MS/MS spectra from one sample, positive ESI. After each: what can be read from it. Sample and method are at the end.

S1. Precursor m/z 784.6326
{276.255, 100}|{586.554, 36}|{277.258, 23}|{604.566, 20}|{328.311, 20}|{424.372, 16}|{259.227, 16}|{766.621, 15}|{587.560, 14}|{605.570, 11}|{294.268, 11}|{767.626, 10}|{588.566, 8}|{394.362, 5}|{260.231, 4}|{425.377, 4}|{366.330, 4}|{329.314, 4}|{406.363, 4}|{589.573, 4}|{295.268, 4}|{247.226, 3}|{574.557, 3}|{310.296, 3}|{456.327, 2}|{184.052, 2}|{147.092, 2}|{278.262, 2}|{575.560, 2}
Neutral losses: H2O to 766.621, C6H12O6 to 604.566. Elutes at 10.5 min.

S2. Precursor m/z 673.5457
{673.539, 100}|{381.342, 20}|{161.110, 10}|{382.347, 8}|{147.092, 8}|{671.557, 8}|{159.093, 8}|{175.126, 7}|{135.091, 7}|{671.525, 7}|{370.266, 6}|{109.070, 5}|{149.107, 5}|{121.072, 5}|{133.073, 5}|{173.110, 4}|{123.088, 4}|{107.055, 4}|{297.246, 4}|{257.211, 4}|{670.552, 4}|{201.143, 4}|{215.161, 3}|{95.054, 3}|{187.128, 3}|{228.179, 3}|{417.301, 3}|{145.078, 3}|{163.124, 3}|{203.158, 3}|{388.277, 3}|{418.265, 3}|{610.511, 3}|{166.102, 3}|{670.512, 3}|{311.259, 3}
By mass alone: 149.107 C9H13N2+, 135.091 C8H11N2+. Elutes at 10.5 min.

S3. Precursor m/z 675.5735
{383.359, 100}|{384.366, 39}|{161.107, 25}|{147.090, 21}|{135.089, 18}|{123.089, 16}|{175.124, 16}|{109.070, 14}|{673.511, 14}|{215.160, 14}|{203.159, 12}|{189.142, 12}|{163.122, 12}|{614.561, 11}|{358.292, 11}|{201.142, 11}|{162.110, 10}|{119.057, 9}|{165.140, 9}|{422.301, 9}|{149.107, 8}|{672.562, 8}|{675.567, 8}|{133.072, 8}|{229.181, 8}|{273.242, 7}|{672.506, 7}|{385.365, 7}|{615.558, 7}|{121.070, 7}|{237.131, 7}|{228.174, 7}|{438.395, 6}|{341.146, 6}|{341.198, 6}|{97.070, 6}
By mass alone: 161.107 C10H13N2+, 149.107 C9H13N2+. Elutes at 12.0 min.

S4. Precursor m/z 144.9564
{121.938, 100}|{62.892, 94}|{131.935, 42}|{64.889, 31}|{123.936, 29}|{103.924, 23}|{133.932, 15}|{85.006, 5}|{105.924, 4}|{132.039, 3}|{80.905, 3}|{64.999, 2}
Likely inorganic or metal-containing ion. Elutes at 12.2 min.

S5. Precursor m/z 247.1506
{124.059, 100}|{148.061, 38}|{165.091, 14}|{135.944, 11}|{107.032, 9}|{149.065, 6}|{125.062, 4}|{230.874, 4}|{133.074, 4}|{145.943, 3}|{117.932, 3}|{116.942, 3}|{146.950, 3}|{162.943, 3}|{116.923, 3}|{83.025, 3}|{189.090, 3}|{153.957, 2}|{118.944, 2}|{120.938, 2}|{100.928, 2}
No annotation. Elutes at 12.3 min.

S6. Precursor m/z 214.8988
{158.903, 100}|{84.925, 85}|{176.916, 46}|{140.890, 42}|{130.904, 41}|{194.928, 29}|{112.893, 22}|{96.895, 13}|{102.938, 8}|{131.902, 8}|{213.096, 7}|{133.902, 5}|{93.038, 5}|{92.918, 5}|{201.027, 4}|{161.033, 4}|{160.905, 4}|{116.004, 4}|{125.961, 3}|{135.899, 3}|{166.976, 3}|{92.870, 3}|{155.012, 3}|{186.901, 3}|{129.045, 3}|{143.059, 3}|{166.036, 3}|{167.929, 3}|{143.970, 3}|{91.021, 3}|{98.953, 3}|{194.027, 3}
Likely inorganic or metal-containing ion. Elutes at 12.3 min.

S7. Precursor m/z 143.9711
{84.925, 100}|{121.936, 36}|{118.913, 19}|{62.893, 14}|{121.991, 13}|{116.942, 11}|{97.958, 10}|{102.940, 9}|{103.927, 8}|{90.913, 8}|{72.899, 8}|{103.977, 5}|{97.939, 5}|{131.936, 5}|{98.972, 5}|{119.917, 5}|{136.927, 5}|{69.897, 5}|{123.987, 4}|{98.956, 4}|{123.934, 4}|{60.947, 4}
Likely inorganic or metal-containing ion. Elutes at 12.4 min.

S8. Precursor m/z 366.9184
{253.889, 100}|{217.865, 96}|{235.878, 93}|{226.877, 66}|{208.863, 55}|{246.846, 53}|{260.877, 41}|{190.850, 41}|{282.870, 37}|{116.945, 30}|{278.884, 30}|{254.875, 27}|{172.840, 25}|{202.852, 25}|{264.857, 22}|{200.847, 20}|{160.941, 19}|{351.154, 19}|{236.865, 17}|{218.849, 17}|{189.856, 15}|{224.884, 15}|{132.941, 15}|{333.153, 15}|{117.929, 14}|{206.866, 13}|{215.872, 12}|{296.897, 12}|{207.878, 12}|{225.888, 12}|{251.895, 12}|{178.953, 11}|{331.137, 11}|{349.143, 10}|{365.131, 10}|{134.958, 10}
Likely inorganic or metal-containing ion. Elutes at 12.5 min.

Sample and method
Organism or sample type: Sarcophyton glaucum
MS platform: maXis
Study design: Extracts of soft corals collected around an island in Indonesia were profiled by LC-MS/MS for molecular networking of diterpenoids such as cembranes. Samples are individual coral colonies plus reference samples, with no experimental intervention.
Run details: setting: marine, 5-30 m depth; material: soft coral, dried; method: C18 reverse phase, ESI positive, maXis; extract: dichloromethane-methanol (1:1)
Study: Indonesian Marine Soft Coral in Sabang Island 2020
Keywords: Diterpenoid, Cembrane, Sabang Island
